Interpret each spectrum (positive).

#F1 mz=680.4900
319.2244(1147), 318.2149(1255), 317.2112(6205) C20H29O3+, 302.2184(2165), 301.2148(9999) C20H29O2+, 299.1988(4160), 271.2059(5024) C19H27O+, 269.1891(945) C19H25O+, 255.2101(3022) C19H27+, 253.1942(4375) C19H25+, 193.1219(928) C12H17O2+, 173.1330(2331) C13H17+, 125.0962(1215) C8H13O+, 123.1165(981) C9H15+, 109.1012(2851) C8H13+, 87.0438(1164) C4H7O2+, 81.0701(1306) C6H9+, 59.0496(2783) C3H7O+
Assignment: Ion formula probably C42H66NO6+. Retention time: 5.8 min.

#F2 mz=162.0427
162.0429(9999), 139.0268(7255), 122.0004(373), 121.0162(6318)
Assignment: Likely calcium adduct ion: CaC2H10N4O2+. Retention time: 5.8 min.

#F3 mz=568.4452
327.2012(1074) C14H31O8+, 282.2784(812) C18H36NO+, 197.0809(4680) C10H13O4+, 177.1117(850) C8H17O4+, 133.0863(3481) C6H13O3+, 109.1010(1886) C8H13+, 107.0858(804) C8H11+, 97.1011(851) C7H13+, 95.0856(2259) C7H11+, 89.0598(9999) C4H9O2+, 87.0442(3064) C4H7O2+, 85.1013(3466) C6H13+, 81.0699(2119) C6H9+, 73.0287(6664) C3H5O2+, 71.0859(4821) C5H11+, 69.0702(907) C5H9+, 59.0496(2934) C3H7O+, 57.0704(4209) C4H9+
Assignment: Likely formula C29H58O9 ([M+NH4]+, ion C29H62NO9+). Retention time: 5.8 min.

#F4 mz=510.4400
493.4100(840) C27H57O7+, 447.3451(429), 283.1754(2129) C12H27O7+, 177.1122(1876), 133.0860(5317), 117.0910(460) C6H13O2+, 97.1012(585) C7H13+, 89.0598(9999), 85.1014(1694) C6H13+, 83.0857(506) C6H11+, 81.0701(400) C6H9+, 73.0651(420) C4H9O+, 73.0288(400) C3H5O2+, 71.0859(2502) C5H11+, 69.0703(457) C5H9+, 59.0497(373), 57.0704(2561) C4H9+, 57.0340(660) C3H5O+
Assignment: [M+NH4]+ of C27H56O7; a weak lead is CCCCCCCCCCCCCCCOCCOCCOCCOCCOCCOCCO or something close to it. Class: Organooxygen compounds. Retention time: 5.8 min.
Candidates for C27H56O7 [M+NH4]+, with the chance of each: CCCCCCCCCCCCCCCOCCOCCOCCOCCOCCOCCO 0.63; other 0.37

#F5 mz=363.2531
151.0969(534) C6H15O4+, 150.0267(942), 149.0235(9999) C8H5O3+, 89.0600(1377), 73.0288(658) C3H5O2+, 71.0859(582) C5H11+, 58.0738(592), 57.0704(9716) C4H9+
Assignment: [M+H]+ of C22H34O4; a weak lead is Diheptyl phthalate, CCCCCCCOC(=O)c1ccccc1C(=O)OCCCCCCC or something close to it. Class: Benzene and substituted derivatives. Retention time: 5.8 min.
Candidates for C22H34O4 [M+H]+, with the chance of each: Diisoheptyl phthalate, CC(C)CCCCOC(=O)c1ccccc1C(=O)OCCCCC(C)C 0.30; Diheptyl phthalate, CCCCCCCOC(=O)c1ccccc1C(=O)OCCCCCCC 0.13; bis(4,4-dimethylpentyl) benzene-1,2-dicarboxylate, CC(C)(C)CCCOC(=O)c1ccccc1C(=O)OCCCC(C)(C)C 0.08; bis(2-ethylpentyl) benzene-1,2-dicarboxylate, CCCC(CC)COC(=O)c1ccccc1C(=O)OCC(CC)CCC 0.05; bis(4-methylhexyl) benzene-1,2-dicarboxylate, CCC(C)CCCOC(=O)c1ccccc1C(=O)OCCCC(C)CC 0.05; other 0.39

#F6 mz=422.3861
405.3587(2029) C23H49O5+, 387.3241(1173), 195.1227(5087) C8H19O5+, 177.1124(1017), 151.0965(616) C6H15O4+, 133.0860(4484), 109.1012(1004) C8H13+, 107.0854(481) C8H11+, 107.0704(751) C4H11O3+, 97.1013(794) C7H13+, 95.0856(908) C7H11+, 89.0598(9999), 85.1013(2392) C6H13+, 81.0700(652) C6H9+, 73.0286(1035) C3H5O2+, 71.0859(3015) C5H11+, 69.0702(509) C5H9+, 57.0704(3020) C4H9+
Assignment: Likely formula C23H48O5 ([M+NH4]+, ion C23H52NO5+). This scan alone may not settle the call. Retention time: 5.8 min.
Candidates for C23H48O5 [M+NH4]+, with the chance of each: 2-[2-[2-(2-pentadecoxyethoxy)ethoxy]ethoxy]ethanol, CCCCCCCCCCCCCCCOCCOCCOCCOCCO 0.34; other 0.66

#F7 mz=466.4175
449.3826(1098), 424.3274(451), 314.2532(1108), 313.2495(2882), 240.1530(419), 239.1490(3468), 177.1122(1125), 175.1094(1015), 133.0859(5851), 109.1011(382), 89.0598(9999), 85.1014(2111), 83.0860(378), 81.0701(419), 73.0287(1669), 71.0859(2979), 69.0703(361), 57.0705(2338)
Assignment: Small ions: 89.0598 C4H9O2+, 85.1014 C6H13+, 73.0287 C3H5O2+, 71.0859 C5H11+, 57.0705 C4H9+. Retention time: 5.8 min.

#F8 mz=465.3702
465.3706(9999) precursor, 446.3730(377), 424.3267(402), 423.3229(1756) C27H44NaO2+, 314.2512(354), 313.2516(1492), 239.1489(1319), 175.1090(426) C10H16NaO+, 166.0945(946), 165.0914(2274) C10H13O2+, 133.0857(1870), 95.0857(353) C7H11+, 89.0598(3066), 85.1014(773) C6H13+, 81.0701(740) C6H9+, 73.0287(398) C3H5O2+, 71.0859(1083) C5H11+, 57.0704(1445) C4H9+
Assignment: Ion formula probably C30H50NaO2+. This ion alone may not settle the call. Retention time: 5.8 min.

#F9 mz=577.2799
577.2816(9999) precursor, 504.2521(420) C34H34NO3+, 192.0868(355), 161.1323(388) C12H17+, 135.1162(296) C10H15+, 117.0909(368) C6H13O2+, 109.1010(544) C8H13+, 97.1012(377) C7H13+, 95.0856(375) C7H11+, 89.0596(744), 87.0442(4140) C4H7O2+, 73.0288(438) C3H5O2+, 69.0702(274) C5H9+, 59.0497(3232) C3H7O+, 57.0703(355) C4H9+
Assignment: Ion formula probably C35H37N4O4+. Retention time: 5.8 min.
Candidates for C35H36N4O4 [M+H]+, with the chance of each: C=CC1=C(C)C2=NC1=CC1=NC(=CC3=NC(=CC4=NC(=C2)C(C)=C4C)C(C)=C3CCC(=O)OC)C(CCC(=O)OC)=C1C (in silico) 0.13; other 0.87

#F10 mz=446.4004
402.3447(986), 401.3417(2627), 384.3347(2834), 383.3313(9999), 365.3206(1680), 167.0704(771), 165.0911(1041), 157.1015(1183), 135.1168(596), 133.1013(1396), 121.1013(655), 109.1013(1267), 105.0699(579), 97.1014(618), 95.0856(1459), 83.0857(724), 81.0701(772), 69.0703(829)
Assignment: Neutral losses: C2H7N to 401.3417. Small ions: 157.1015 C12H13+, 135.1168 C10H15+, 133.1013 C10H13+, 121.1013 C9H13+, 109.1013 C8H13+, 105.0699 C8H9+, 97.1014 C7H13+, 95.0856 C7H11+, 83.0857 C6H11+, 81.0701 C6H9+, 69.0703 C5H9+. Formula candidates: C29H52NO2+ (score 0.34, explains 81%). Retention time: 5.8 min.

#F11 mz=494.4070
449.3845(1346) C25H53O6+, 447.3444(974), 430.3036(1203), 240.1531(962), 239.1491(6508) C10H23O6+, 191.1065(1050) C12H15O2+, 163.0753(1155) C10H11O2+, 155.0106(2807), 153.0550(1629) C8H9O3+, 133.0859(6747), 98.9842(1197), 89.0598(9999), 85.1013(2156) C6H13+, 83.0857(1015) C6H11+, 81.0700(1161) C6H9+, 73.0287(7182) C3H5O2+, 71.0860(1824) C5H11+, 57.0704(2568) C4H9+
Assignment: Likely formula C26H52O7 ([M+NH4]+, ion C26H56NO7+). This scan alone may not settle the call. Retention time: 5.9 min.
Candidates for C26H52O7 [M+NH4]+, with the chance of each: CCCCCCCCCCCCCCCOCCOCCOCCOCCOCCOC=O (in silico) 0.07; CCCCCCCCCCCCCCCC(=O)OCCOCCOCCOCCOCCO 0.03; other 0.90

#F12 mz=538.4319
300.3097(352), 299.3049(2254), 283.2827(2910), 282.2782(9999) C18H36NO+, 281.2948(2915), 133.0860(1351), 89.0598(2636), 85.1013(765) C6H13+, 73.0287(2104) C3H5O2+, 71.0859(732) C5H11+, 57.0704(767) C4H9+
Assignment: Ion formula probably C28H60NO8+. Retention time: 5.9 min.

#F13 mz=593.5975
593.5966(601) precursor, 328.3405(492), 327.3366(2573) C20H43N2O+, 311.3134(1889), 310.3092(9999) C20H40NO+, 309.3260(3415) C20H41N2+
Assignment: [M+H]+ of C38H76N2O2; probably CCCCCCCCCCCCCCCCCC(=O)NCCNC(=O)CCCCCCCCCCCCCCCCC or a near isomer. Retention time: 5.9 min.
Candidates for C38H76N2O2 [M+H]+, with the chance of each: CCCCCCCCCCCCCCCCCC(=O)NCCNC(=O)CCCCCCCCCCCCCCCCC 0.75; other 0.25

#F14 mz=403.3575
386.3505(3398), 385.3466(9999) C27H45O+, 384.3319(532), 368.3395(435), 367.3357(1708) C27H43+, 289.2518(460) C20H33O+, 163.1122(470) C11H15O+, 161.1323(723) C12H17+, 159.1163(923) C12H15+, 147.1167(708) C11H15+, 135.1166(643) C10H15+, 121.1014(739) C9H13+, 109.1012(1015) C8H13+, 95.0855(917) C7H11+, 83.0859(619) C6H11+, 81.0700(594) C6H9+, 69.0702(466) C5H9+, 57.0704(456) C4H9+
Assignment: Ion formula probably C27H47O2+. Retention time: 5.9 min.
Candidates for C27H46O2 [M+H]+, with the chance of each: 7alpha-Hydroxycholesterol, CC(C)CCCC(C)C1CCC2C3C(O)C=C4CC(O)CCC4(C)C3CCC12C 0.27; CC(C)CCCC(C)C1CCC2(O)C3CC=C4CC(O)CCC4(C)C3CCC12C 0.13; 5Alpha-Cholestan-3Beta-Ol-6-One, CC(C)CCCC(C)C1CCC2C3CC(=O)C4CC(O)CCC4(C)C3CCC12C 0.08; CCCCCCCCC1CCC2C3CC(=O)C4CC(O)CCC4(C)C3CCC12C 0.05; 5a-hydroxy-6-ketocholestane, CC(C)CCCC(C)C1CCC2C3CC(=O)C4(O)CCCCC4(C)C3CCC12C 0.03; other 0.44

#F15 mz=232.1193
232.1197(4951) precursor, 190.0967(619) C10H12N3O+, 173.0307(560), 151.0704(791), 150.0663(9999) C7H8N3O+, 149.0719(415) C8H9N2O+, 148.0869(2217) C8H10N3+, 130.0250(600), 124.0870(330), 107.0604(1622) C6H7N2+, 83.0606(5092) C4H7N2+, 82.0653(314)
Assignment: Likely formula C11H13N5O ([M+H]+, ion C11H14N5O+). Retention time: 5.9 min.

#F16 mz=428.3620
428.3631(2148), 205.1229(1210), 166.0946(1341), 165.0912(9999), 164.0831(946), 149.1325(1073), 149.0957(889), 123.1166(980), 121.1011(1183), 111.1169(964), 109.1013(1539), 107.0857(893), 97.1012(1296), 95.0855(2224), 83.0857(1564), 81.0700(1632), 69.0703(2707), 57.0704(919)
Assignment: Small ions: 149.1325 C11H17+, 123.1166 C9H15+, 121.1011 C9H13+, 111.1169 C8H15+, 109.1013 C8H13+, 107.0857 C8H11+, 97.1012 C7H13+, 95.0855 C7H11+, 83.0857 C6H11+, 81.0700 C6H9+, 69.0703 C5H9+, 57.0704 C4H9+. Retention time: 5.9 min.

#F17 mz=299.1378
299.1384(9999) precursor, 284.1154(371) C16H16N2O3+•, 282.1107(123), 272.1474(256), 271.1438(1564) C16H19N2O2+, 257.1277(330) C15H17N2O2+, 256.1193(97), 254.1171(192) C16H16NO2+, 241.1295(94), 240.1255(429) C15H16N2O+•, 239.1177(407) C15H15N2O+, 238.1251(107), 226.1090(219) C14H14N2O+•, 225.1023(424) C14H13N2O+, 212.1302(391) C14H16N2+•, 211.1227(213) C14H15N2+, 198.1146(185) C13H14N2+•, 197.1062(104) C13H13N2+
Assignment: Composition C17H19N2O3+; not identified further. This scan alone may not settle the call. Retention time: 5.9 min.

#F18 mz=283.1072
283.1070(4328) precursor, 256.1195(1148), 255.1131(1570) C15H15N2O2+, 242.2843(1172), 242.1039(4211) C14H14N2O2+•, 241.1215(371), 241.0970(9999) C14H13N2O2+, 240.0895(1106) C14H12N2O2+•, 239.1486(1102), 229.0983(365), 227.0809(1184) C13H11N2O2+, 226.0737(2279) C13H10N2O2+•, 225.0795(3039) C14H11NO2+•, 213.1026(1333) C13H13N2O+, 210.0932(333), 133.0861(592), 89.0598(1411), 73.0287(522) C3H5O2+
Assignment: Likely formula C16H14N2O3 ([M+H]+, ion C16H15N2O3+). This scan alone may not settle the call. Retention time: 5.9 min.

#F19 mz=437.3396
437.3388(9999) precursor, 239.1484(337), 195.1237(303), 182.1543(1870), 181.1701(290), 151.0750(321) C9H11O2+, 149.0232(348), 133.0859(1465), 109.0294(243) C6H5O2+, 104.8941(277), 89.0598(2049), 81.0701(684) C6H9+, 73.0287(639) C3H5O2+, 71.0858(663) C5H11+, 57.0705(1356) C4H9+, 51.9320(267)
Assignment: Ion formula probably C28H46NaO2+. This ion alone may not settle the call. Retention time: 6.0 min.

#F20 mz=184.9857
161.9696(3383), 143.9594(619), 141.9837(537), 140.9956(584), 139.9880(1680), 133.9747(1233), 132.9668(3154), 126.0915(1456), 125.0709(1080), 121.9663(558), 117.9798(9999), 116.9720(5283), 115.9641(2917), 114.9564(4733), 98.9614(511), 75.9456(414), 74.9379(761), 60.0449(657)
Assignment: Likely inorganic or metal-containing ion. Retention time: 6.0 min.

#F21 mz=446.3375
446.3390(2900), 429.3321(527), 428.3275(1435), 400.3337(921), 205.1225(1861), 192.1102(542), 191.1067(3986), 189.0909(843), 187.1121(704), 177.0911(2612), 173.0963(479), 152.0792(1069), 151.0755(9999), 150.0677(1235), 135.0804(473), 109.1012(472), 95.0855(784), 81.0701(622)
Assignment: Neutral losses: H2O to 428.3275. Formula candidates: C26H44N3O3+ (score 0.90, explains 88%). If right, neutral C26H43N3O3, [M+H]+. Assuming C26H44N3O3+: peaks explained: 428.3275 C26H42N3O2+, 400.3337 C25H42N3O+, 205.1225 C13H17O2+, 191.1067 C12H15O2+, 189.0909 C12H13O2+, 187.1121 C13H15O+, 177.0911 C11H13O2+, 173.0963 C12H13O+, 151.0755 C9H11O2+, 135.0804 C9H11O+, 109.1012 C8H13+, 95.0855 C7H11+, 81.0701 C6H9+. Retention time: 6.0 min.

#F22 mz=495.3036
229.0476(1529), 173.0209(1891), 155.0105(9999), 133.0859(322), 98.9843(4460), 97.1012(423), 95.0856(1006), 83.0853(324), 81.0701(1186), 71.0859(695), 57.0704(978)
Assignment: Ion formula probably C29H45NaO3P+. This ion alone may not settle the call. Retention time: 6.0 min.

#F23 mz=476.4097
432.3557(2961), 431.3524(9564) C28H47O3+, 414.3452(3156), 413.3417(9999) C28H45O2+, 396.3351(1617), 395.3308(4235) C28H43O+, 371.3314(951) C26H43O+, 331.2994(1383) C23H39O+, 319.2635(1787) C21H35O2+, 285.2571(1422) C21H33+, 133.1010(906) C10H13+, 121.1010(826) C9H13+, 111.0806(913) C7H11O+, 109.1013(752) C8H13+, 107.0857(731) C8H11+, 95.0854(1074) C7H11+, 83.0858(794) C6H11+, 81.0699(690) C6H9+
Assignment: Ion formula probably C30H54NO3+. Retention time: 6.0 min.

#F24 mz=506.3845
461.3255(847) C28H45O5+, 444.3184(3027), 443.3151(7719) C28H43O4+, 425.3061(1099) C28H41O3+, 415.3207(2566) C27H43O3+, 207.1012(655) C12H15O3+, 203.1067(784) C13H15O2+, 167.0702(9999) C9H11O3+, 151.0753(1042) C9H11O2+, 123.1171(700) C9H15+, 109.1012(976) C8H13+, 102.0677(714), 97.1012(799) C7H13+, 95.0855(1410) C7H11+, 83.0857(804) C6H11+, 81.0700(975) C6H9+, 69.0701(751) C5H9+, 57.0705(775) C4H9+
Assignment: Ion formula probably C30H52NO5+. Retention time: 6.0 min.

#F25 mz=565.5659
565.5660(1036) precursor, 327.3358(2243) C20H43N2O+, 311.3149(1892), 310.3092(9867) C20H40NO+, 309.3258(3527) C20H41N2+, 300.3076(320), 299.3046(1831) C18H39N2O+, 283.2821(2326), 282.2782(9999) C18H36NO+, 281.2943(3134) C18H37N2+, 89.0595(311), 85.1014(666) C6H13+, 71.0858(710) C5H11+, 59.0498(646) C3H7O+, 57.0704(372)
Assignment: [M+H]+ of C36H72N2O2; probably N-[2-(hexadecanoylamino)ethyl]octadecanamide, CCCCCCCCCCCCCCCCCC(=O)NCCNC(=O)CCCCCCCCCCCCCCC or a near isomer. Retention time: 6.0 min.
Candidates for C36H72N2O2 [M+H]+, with the chance of each: N-[2-(hexadecanoylamino)ethyl]octadecanamide, CCCCCCCCCCCCCCCCCC(=O)NCCNC(=O)CCCCCCCCCCCCCCC 0.73; other 0.27

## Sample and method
Source: Rattus norvegicus
MS platform: Q Exactive
Preparation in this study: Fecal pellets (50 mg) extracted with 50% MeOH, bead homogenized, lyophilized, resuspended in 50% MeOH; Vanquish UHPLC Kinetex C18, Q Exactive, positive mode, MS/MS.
Sample metadata: material: feces
Dataset: ONR RatStudy
MassIVE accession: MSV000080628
